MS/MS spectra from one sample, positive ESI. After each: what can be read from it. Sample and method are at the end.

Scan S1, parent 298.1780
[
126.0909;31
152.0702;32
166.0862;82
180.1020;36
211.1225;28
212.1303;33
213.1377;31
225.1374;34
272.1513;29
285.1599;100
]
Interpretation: No confident match or formula. Retention 5.4 min.

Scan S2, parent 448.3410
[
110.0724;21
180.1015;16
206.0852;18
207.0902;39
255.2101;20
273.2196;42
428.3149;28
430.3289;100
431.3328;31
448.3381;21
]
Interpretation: Tentative composition C27H46NO4+. Likely class: Steroids and steroid derivatives. Estimated probability 0.87. Retention 5.5 min.
Peak formulas, by exact mass: 180.1015 C10H14NO2+; 207.0902 C11H13NO3+•; 255.2101 C19H27+ (C8H19NO4 lost); 273.2196 C19H29O+ (C8H17NO3 lost); 430.3289 C27H44NO3+ (H2O lost); 448.3381 C27H46NO4+ (precursor)

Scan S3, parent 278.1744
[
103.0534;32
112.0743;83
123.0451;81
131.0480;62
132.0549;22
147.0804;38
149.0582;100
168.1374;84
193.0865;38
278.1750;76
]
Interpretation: C16H24NO3+; most likely C16H23NO3 as [M+H]+. No structure assigned. Retention 5.7 min.

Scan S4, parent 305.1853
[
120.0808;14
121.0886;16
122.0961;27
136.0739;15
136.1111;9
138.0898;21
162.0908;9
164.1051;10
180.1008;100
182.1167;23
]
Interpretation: Low-mass fragments fit 122.0961 C8H12N+, 120.0808 C8H10N+. Retention 5.7 min.

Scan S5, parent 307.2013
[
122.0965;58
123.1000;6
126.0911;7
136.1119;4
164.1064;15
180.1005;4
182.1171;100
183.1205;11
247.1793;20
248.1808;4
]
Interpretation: Tentative composition C17H27N2O3+. Estimated probability 0.51. Retention 5.7 min.
Peak formulas, by exact mass: 122.0965 C8H12N+ (C9H15NO3 lost); 126.0911 C7H12NO+ (C10H15NO2 lost); 164.1064 C10H14NO+ (C7H13NO2 lost); 182.1171 C10H16NO2+ (C7H11NO lost); 247.1793 C15H23N2O+ (C2H4O2 lost)

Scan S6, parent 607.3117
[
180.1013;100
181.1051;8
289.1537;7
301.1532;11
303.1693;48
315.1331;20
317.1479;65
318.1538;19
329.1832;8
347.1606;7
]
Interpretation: C33H43N4O7+; most likely C33H42N4O7 as [M+H]+. No structure assigned. Likely class: Tetrapyrroles and derivatives. Estimated probability 0.82. Retention 5.7 min.
Peak formulas, by exact mass: 180.1013 C10H14NO2+; 289.1537 C16H21N2O3+; 301.1532 C17H21N2O3+; 303.1693 C17H23N2O3+; 315.1331 C17H19N2O4+; 317.1479 C17H21N2O4+; 347.1606 C18H23N2O5+

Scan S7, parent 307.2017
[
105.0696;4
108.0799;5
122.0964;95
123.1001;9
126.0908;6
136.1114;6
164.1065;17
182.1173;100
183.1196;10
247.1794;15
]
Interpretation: Tentative composition C17H27N2O3+. Estimated probability 0.51. Retention 5.7 min.
Peak formulas, by exact mass: 108.0799 C7H10N+ (C10H17NO3 lost); 122.0964 C8H12N+ (C9H15NO3 lost); 126.0908 C7H12NO+ (C10H15NO2 lost); 136.1114 C9H14N+ (C8H13NO3 lost); 164.1065 C10H14NO+ (C7H13NO2 lost); 182.1173 C10H16NO2+ (C7H11NO lost); 247.1794 C15H23N2O+ (C2H4O2 lost)

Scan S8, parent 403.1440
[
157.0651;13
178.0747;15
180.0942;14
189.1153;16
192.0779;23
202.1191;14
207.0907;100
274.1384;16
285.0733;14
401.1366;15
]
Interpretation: Tentative composition C22H20ClN6+. This scan alone may not settle the call. Retention 5.8 min.

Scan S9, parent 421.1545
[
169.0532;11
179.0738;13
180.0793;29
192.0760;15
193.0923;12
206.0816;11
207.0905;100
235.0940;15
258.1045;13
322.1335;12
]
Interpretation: [M+H]+ of C22H21ClN6O, probably Losartan Carboxaldehyde, CCCCc1nc(Cl)c(C=O)n1Cc1ccc(-c2ccccc2-c2nn[nH]n2)cc1. Estimated probability 0.79. Retention 5.8 min.
Ranked candidates for C22H21ClN6O [M+H]+: Losartan Carboxaldehyde, CCCCc1nc(Cl)c(C=O)n1Cc1ccc(-c2ccccc2-c2nn[nH]n2)cc1: 0.79; something else: 0.21
Peak formulas, by exact mass: 169.0532 C8H10ClN2+; 179.0738 C13H9N+•; 180.0793 C13H10N+; 207.0905 C14H11N2+; 258.1045 C16H17ClN+ (C6H5N5O lost)

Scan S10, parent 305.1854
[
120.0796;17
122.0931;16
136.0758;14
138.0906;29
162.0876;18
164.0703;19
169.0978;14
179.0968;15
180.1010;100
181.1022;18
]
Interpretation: Tentative composition C17H25N2O3+. Estimated probability 0.53. Retention 6.0 min.
Peak formulas, by exact mass: 120.0796 C8H10N+ (C9H15NO3 lost); 136.0758 C8H10NO+ (C9H15NO2 lost); 138.0906 C8H12NO+ (C9H13NO2 lost); 164.0703 C9H10NO2+ (C8H15NO lost); 169.0978 C8H13N2O2+ (C9H12O lost); 180.1010 C10H14NO2+ (C7H11NO lost)

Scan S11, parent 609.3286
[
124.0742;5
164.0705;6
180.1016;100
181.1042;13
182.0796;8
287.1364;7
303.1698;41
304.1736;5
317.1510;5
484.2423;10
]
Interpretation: C33H45N4O7+; most likely C33H44N4O7 as [M+H]+. No structure assigned. Estimated probability 0.86. Retention 6.1 min.
Ranked candidates for C33H44N4O7 [M+H]+: CCC1=C(C)C(Cc2[nH]c(Cc3[nH]c(CC4NC(=O)C(C)=C4CCO)c(C)c3CCC(=O)O)c(CCC(=O)O)c2C)NC1=O: 0.30; CC=C1C(=O)NC(Cc2[nH]c(Cc3[nH]c(=CC4NC(=O)C(C)C4CC)c(=CO)c3CCC(=O)O)c(CCC(=O)O)c2C)C1C: 0.04; CCC1C(=O)NC(Cc2[nH]c(Cc3[nH]c(C=C4NC(=O)C(C)C4CC)c(C)c3CCC(=O)O)c(CCC(=O)O)c2C)C1=CO: 0.04; something else: 0.62
Peak formulas, by exact mass: 164.0705 C9H10NO2+; 180.1016 C10H14NO2+; 303.1698 C17H23N2O3+; 484.2423 C26H34N3O6+ (C7H11NO lost)

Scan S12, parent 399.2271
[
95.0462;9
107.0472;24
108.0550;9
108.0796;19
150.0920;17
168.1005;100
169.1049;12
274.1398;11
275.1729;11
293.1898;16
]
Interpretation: C23H31N2O4+; most likely C23H30N2O4 as [M+H]+. No structure assigned. This scan alone may not settle the call. Estimated probability 0.79. Retention 6.2 min.
Peak formulas, by exact mass: 108.0796 C7H10N+; 150.0920 C9H12NO+; 168.1005 C9H14NO2+; 275.1729 C16H23N2O2+ (C7H8O2 lost); 293.1898 C21H25O+ (C2H6N2O3 lost)

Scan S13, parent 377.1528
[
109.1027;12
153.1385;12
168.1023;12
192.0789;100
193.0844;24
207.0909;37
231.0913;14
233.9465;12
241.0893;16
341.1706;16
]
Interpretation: Low-mass fragments fit 153.1385 C9H17N2+. Retention 6.3 min.

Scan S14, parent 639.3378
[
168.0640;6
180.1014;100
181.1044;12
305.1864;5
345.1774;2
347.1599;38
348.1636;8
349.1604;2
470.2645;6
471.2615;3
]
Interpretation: C34H47N4O8+; most likely C34H46N4O8 as [M+H]+. No structure assigned. Likely class: Tetrapyrroles and derivatives. Estimated probability 0.77. Retention 6.4 min.
Peak formulas, by exact mass: 180.1014 C10H14NO2+; 305.1864 C17H25N2O3+; 347.1599 C18H23N2O5+; 470.2645 C26H36N3O5+ (C8H11NO3 lost)

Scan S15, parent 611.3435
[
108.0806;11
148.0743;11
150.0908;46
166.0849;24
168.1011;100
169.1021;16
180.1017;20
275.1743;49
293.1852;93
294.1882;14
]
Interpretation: C33H47N4O7+; most likely C33H46N4O7 as [M+H]+. No structure assigned. Likely class: Tetrapyrroles and derivatives. Estimated probability 0.83. Retention 6.4 min.
Peak formulas, by exact mass: 108.0806 C7H10N+; 150.0908 C9H12NO+; 168.1011 C9H14NO2+; 180.1017 C10H14NO2+; 275.1743 C16H23N2O2+; 293.1852 C16H25N2O3+

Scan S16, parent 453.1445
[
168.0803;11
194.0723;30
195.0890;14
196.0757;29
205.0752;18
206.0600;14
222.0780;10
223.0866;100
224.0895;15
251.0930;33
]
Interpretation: [M+H]+ of C22H21ClN6O3; a weak lead is CCCCc1nc(Cl)c(C(=O)O)n1Cc1ccc(-c2ccc(O)cc2-c2nn[nH]n2)cc1 or something close to it. Likely class: Benzene and substituted derivatives. Estimated probability 0.52. Retention 6.5 min.
Ranked candidates for C22H21ClN6O3 [M+H]+: CCCCc1nc(Cl)c(C(=O)O)n1Cc1ccc(-c2ccccc2-c2nn[nH]n2)c(O)c1 (in silico): 0.09; CCCCc1nc(Cl)c(C(=O)O)n1Cc1ccc(-c2ccc(O)cc2-c2nn[nH]n2)cc1: 0.08; CCCCc1nc(Cl)c(C(=O)O)n1Cc1ccc(-c2cc(O)ccc2-c2nn[nH]n2)cc1 (in silico): 0.04; something else: 0.79
Peak formulas, by exact mass: 168.0803 C12H10N+; 196.0757 C13H10NO+; 205.0752 C14H9N2+; 206.0600 C14H8NO+

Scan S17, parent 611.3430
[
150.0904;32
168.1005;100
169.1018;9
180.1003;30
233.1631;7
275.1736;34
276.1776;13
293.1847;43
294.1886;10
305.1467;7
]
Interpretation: Tentative composition C33H47N4O7+. This scan alone may not settle the call. Estimated probability 0.82. Retention 6.5 min.
Peak formulas, by exact mass: 150.0904 C9H12NO+; 233.1631 C14H21N2O+; 275.1736 C16H23N2O2+; 293.1847 C16H25N2O3+

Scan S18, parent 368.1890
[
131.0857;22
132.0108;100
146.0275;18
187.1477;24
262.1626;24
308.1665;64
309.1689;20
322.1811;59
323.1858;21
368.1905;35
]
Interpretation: C19H30NO4S+; most likely C19H29NO4S as [M+H]+. No structure assigned. Estimated probability 0.86. Retention 6.6 min.
Peak formulas, by exact mass: 131.0857 C10H11+; 132.0108 C4H6NO2S+; 146.0275 C5H8NO2S+; 187.1477 C14H19+ (C5H11NO4S lost); 262.1626 C16H24NS+ (C3H6O4 lost); 308.1665 C17H26NO2S+ (C2H4O2 lost); 322.1811 C18H28NO2S+ (CH2O2 lost); 368.1905 C19H30NO4S+ (precursor)

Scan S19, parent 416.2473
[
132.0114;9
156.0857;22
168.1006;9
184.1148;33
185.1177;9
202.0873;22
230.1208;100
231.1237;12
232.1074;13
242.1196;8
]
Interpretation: Tentative composition C21H38NO5S+. This scan alone may not settle the call. Estimated probability 0.66. Retention 6.6 min.
Peak formulas, by exact mass: 132.0114 C4H6NO2S+; 168.1006 C9H14NO2+; 184.1148 C10H18NS+; 202.0873 C12H12NO2+; 230.1208 C11H20NO2S+ (C10H18O3 lost); 242.1196 C12H20NO2S+ (C9H18O3 lost)

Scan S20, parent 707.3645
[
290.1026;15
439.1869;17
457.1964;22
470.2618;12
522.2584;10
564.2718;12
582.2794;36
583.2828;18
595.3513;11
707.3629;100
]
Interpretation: Tentative formulas, best first: C38H51N4O9+ (100% of fragment height). Retention 6.7 min.

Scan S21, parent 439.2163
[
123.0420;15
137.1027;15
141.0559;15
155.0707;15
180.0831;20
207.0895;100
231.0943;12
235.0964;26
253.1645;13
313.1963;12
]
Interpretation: Low-mass fragments fit 155.0707 C8H11O3+. Tentative formulas, best first: C24H31N4O2S+ (87% of fragment height). Retention 6.7 min.

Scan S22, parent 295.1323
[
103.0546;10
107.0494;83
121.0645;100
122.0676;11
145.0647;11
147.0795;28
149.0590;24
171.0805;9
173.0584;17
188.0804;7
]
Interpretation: C19H19O3+; most likely C19H18O3 as [M+H]+. No structure assigned. Estimated probability 0.73. Retention 6.8 min.
Peak formulas, by exact mass: 103.0546 C8H7+ (C11H12O3 lost); 107.0494 C7H7O+ (C12H12O2 lost); 121.0645 C8H9O+ (C11H10O2 lost); 145.0647 C10H9O+ (C9H10O2 lost); 147.0795 C10H11O+ (C9H8O2 lost); 149.0590 C9H9O2+ (C10H10O lost); 171.0805 C12H11O+ (C7H8O2 lost); 173.0584 C11H9O2+ (C8H10O lost)

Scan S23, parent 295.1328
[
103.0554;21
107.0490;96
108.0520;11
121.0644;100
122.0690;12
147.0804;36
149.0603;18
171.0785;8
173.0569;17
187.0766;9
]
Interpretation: C19H19O3+; most likely C19H18O3 as [M+H]+. No structure assigned. Estimated probability 0.72. Retention 6.8 min.
Peak formulas, by exact mass: 107.0490 C7H7O+ (C12H12O2 lost); 121.0644 C8H9O+ (C11H10O2 lost); 147.0804 C10H11O+ (C9H8O2 lost); 149.0603 C9H9O2+ (C10H10O lost)

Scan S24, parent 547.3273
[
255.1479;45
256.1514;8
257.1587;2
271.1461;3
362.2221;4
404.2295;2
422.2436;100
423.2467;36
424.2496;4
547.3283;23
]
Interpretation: C32H43N4O4+; most likely C32H42N4O4 as [M+H]+. No structure assigned. Likely class: Tetrapyrroles and derivatives. Estimated probability 0.80. Retention 6.9 min.
Peak formulas, by exact mass: 255.1479 C16H19N2O+; 362.2221 C23H28N3O+ (C9H15NO3 lost); 422.2436 C25H32N3O3+ (C7H11NO lost); 547.3283 C32H43N4O4+ (precursor)

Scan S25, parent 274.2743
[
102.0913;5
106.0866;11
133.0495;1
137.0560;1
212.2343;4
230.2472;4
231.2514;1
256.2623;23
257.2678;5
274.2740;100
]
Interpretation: The ion is C16H36NO2+. Estimated probability 0.96. Retention 7.0 min.
Ranked candidates: Palmitic acid, CCCCCCCCCCCCCCCC(=O)O as [M+NH4]+: 0.26; Lauryldiethanolamine, CCCCCCCCCCCCN(CCO)CCO as [M+H]+: 0.07; something else: 0.67
Peak formulas, by exact mass: 102.0913 C5H12NO+ (C11H24O lost); 106.0866 C4H12NO2+ (C12H24 lost); 230.2472 C14H32NO+ (C2H4O lost); 256.2623 C16H34NO+ (H2O lost); 274.2740 C16H36NO2+ (precursor)

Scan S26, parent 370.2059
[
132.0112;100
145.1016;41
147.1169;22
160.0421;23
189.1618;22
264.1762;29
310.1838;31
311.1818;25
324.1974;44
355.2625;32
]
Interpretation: Tentative composition C19H32NO4S+. This scan alone may not settle the call. Estimated probability 0.81. Retention 7.1 min.
Peak formulas, by exact mass: 132.0112 C4H6NO2S+; 145.1016 C11H13+; 147.1169 C11H15+; 160.0421 C6H10NO2S+; 310.1838 C17H28NO2S+ (C2H4O2 lost); 324.1974 C18H30NO2S+ (CH2O2 lost)

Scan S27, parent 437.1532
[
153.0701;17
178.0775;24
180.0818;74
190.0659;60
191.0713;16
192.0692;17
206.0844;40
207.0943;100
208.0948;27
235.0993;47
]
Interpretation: Unassigned. Retention 7.1 min.

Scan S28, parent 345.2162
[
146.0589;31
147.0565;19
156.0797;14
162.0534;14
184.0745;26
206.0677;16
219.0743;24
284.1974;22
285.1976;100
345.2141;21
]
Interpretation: C20H29N2O3+; most likely C20H28N2O3 as [M+H]+. No structure assigned. This scan alone may not settle the call. Estimated probability 0.80. Retention 7.3 min.
Peak formulas, by exact mass: 146.0589 C9H8NO+ (C11H21NO2 lost); 156.0797 C11H10N+ (C9H19NO3 lost); 184.0745 C12H10NO+ (C8H19NO2 lost); 206.0677 C10H10N2O3+•; 285.1976 C18H25N2O+ (C2H4O2 lost); 345.2141 C20H29N2O3+ (precursor)

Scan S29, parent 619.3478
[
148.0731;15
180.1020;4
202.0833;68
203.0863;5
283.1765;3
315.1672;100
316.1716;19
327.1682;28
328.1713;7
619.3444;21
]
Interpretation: [M+Na]+ of C33H48N4O6, probably Stercobilinogen, CCC1C(=O)NC(Cc2[nH]c(Cc3[nH]c(CC4NC(=O)C(C)C4CC)c(C)c3CCC(=O)O)c(CCC(=O)O)c2C)C1C. Estimated probability 0.76. Retention 7.5 min.
Ranked candidates for C33H48N4O6 [M+Na]+: Stercobilinogen, CCC1C(=O)NC(Cc2[nH]c(Cc3[nH]c(CC4NC(=O)C(C)C4CC)c(C)c3CCC(=O)O)c(CCC(=O)O)c2C)C1C: 0.76; something else: 0.24
Peak formulas, by exact mass: 148.0731 C7H11NNaO+

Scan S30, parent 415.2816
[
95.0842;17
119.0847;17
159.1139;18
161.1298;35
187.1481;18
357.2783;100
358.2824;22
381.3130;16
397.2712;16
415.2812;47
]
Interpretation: Likely ChenoDeoxyCholic acid, CC(CCC(=O)O)C1CCC2C3C(O)CC4CC(O)CCC4(C)C3CCC12C or a close isomer (C24H40O4, [M+Na]+). Likely class: Steroids and steroid derivatives. Estimated probability 0.77. Retention 7.7 min.
Ranked candidates for C24H40O4 [M+Na]+: CC(CCC(=O)O)C1CCC2C3CCC4CC(O)CCC4(C)C3C(O)CC12C: 0.07; 11beta,12beta-Dihydroxy-5beta-cholan-24-oic Acid, CC(CCC(=O)O)C1CCC2C3CCC4CCCCC4(C)C3C(O)C(O)C12C: 0.07; 1beta,3alpha-Dihydroxy-5beta-cholan-24-oic Acid, CC(CCC(=O)O)C1CCC2C3CCC4CC(O)CC(O)C4(C)C3CCC12C: 0.06; Deoxycholic acid, CC(CCC(=O)O)C1CCC2C3CCC4CC(O)CCC4(C)C3CC(O)C12C: 0.05; ChenoDeoxyCholic acid, CC(CCC(=O)O)C1CCC2C3C(O)CC4CC(O)CCC4(C)C3CCC12C: 0.04; something else: 0.71
Peak formulas, by exact mass: 95.0842 C7H11+; 119.0847 C9H11+; 187.1481 C14H19+; 397.2712 C24H38NaO3+ (H2O lost); 415.2812 C24H40NaO4+ (precursor)

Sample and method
Listed for the study as a whole: Homo sapiens, Rattus norvegicus
MS platform: maXis
Preparation in this study: Stool extracts, C18 reversed-phase UHPLC, Bruker maXis Impact QTOF, positive polarity LC-MS/MS.
This injection: method: C18 RP-UHPLC, positive mode, Bruker maXis Impact; material: stool
Dataset: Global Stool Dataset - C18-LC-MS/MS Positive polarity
